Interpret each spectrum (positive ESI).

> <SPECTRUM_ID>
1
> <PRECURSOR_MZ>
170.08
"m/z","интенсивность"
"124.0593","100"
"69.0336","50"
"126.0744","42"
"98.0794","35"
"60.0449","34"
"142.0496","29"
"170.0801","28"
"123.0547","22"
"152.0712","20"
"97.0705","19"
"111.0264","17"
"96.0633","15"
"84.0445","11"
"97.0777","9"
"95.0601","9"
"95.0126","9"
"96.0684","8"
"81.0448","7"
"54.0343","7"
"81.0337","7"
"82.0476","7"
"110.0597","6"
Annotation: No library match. No confident formula. Small ions: 142.0496 C6H8NO3+, 110.0597 C6H8NO+, 95.0601 C5H7N2+, 95.0126 C5H3O2+, 84.0445 C4H6NO+, 81.0337 C5H5O+, 69.0336 C4H5O+, 60.0449 C2H6NO+, 54.0343 C3H4N+. tR 467 s.

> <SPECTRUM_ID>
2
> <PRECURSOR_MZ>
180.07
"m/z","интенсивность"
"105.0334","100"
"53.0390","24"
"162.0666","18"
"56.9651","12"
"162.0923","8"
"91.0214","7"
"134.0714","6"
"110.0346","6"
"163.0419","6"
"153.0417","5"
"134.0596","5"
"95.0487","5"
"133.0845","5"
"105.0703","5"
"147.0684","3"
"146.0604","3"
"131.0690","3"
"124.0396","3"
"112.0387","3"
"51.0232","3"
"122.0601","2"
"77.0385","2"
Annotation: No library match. No confident formula. tR 468 s.

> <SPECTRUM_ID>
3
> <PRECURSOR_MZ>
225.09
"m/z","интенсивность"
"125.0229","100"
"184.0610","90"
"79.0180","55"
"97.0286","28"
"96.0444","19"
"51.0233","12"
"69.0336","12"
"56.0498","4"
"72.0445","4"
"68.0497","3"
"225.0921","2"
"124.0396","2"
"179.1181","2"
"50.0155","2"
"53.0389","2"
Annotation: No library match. No confident formula. Small ions: 97.0286 C5H5O2+, 79.0180 C5H3O+, 69.0336 C4H5O+, 51.0233 C4H3+. tR 468 s.

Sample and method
Source: Homo sapiens
Acquired on: Q Exactive
Extract: chloroform/methanol/water (1:3:1)
Method: pHILIC, Q Exactive, positive mode MS/MS
Clinical group: resistant hypertension patients
Smoking: ExSmoker
Material: urine
Dataset: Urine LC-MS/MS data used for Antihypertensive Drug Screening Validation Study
